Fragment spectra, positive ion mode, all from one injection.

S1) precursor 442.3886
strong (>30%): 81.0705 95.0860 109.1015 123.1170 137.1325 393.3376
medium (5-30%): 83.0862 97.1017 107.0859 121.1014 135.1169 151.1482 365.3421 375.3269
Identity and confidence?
Tentatively the lipid FA 25:2;O2 methyl ester (C26H48O4, [M+NH4]+). (p = 0.54). RT 674 s.
Assigned peaks: 81.0705 C6H9+; 83.0862 C6H11+; 95.0860 C7H11+; 97.1017 C7H13+; 107.0859 C8H11+; 109.1015 C8H13+; 137.1325 C10H17+; 151.1482 C11H19+; 365.3421 C24H45O2+ (C2H7NO2 lost); 375.3269 C25H43O2+ (CH9NO2 lost); 393.3376 C25H45O3+ (CH7NO lost)

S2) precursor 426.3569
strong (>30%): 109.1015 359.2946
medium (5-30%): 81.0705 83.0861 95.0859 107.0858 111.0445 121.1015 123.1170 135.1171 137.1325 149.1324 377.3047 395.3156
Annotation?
Tentative composition C25H48NO4+. (p = 0.74). RT 673 s.
Assigned peaks: 81.0705 C6H9+; 83.0861 C6H11+; 95.0859 C7H11+; 107.0858 C8H11+; 109.1015 C8H13+; 111.0445 C6H7O2+; 137.1325 C10H17+; 149.1324 C11H17+; 359.2946 C24H39O2+ (CH9NO2 lost); 377.3047 C24H41O3+ (CH7NO lost); 395.3156 C24H43O4+ (CH5N lost)

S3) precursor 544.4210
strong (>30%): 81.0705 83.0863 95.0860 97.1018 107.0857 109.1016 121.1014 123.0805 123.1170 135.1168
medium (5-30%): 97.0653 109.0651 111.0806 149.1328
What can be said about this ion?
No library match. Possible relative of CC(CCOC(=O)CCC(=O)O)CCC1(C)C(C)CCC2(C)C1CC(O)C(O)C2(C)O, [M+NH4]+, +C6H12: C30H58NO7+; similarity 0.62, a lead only. Ranked ion formulas (unconfirmed): C30H58NO7+ 0.43. By mass alone: 149.1328 C11H17+, 111.0806 C7H11O+, 109.1016 C8H13+, 109.0651 C7H9O+, 107.0857 C8H11+, 95.0860 C7H11+. RT 676 s.

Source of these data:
Source given for the study: environmental samples
Mass spectrometer: Q Exactive
Study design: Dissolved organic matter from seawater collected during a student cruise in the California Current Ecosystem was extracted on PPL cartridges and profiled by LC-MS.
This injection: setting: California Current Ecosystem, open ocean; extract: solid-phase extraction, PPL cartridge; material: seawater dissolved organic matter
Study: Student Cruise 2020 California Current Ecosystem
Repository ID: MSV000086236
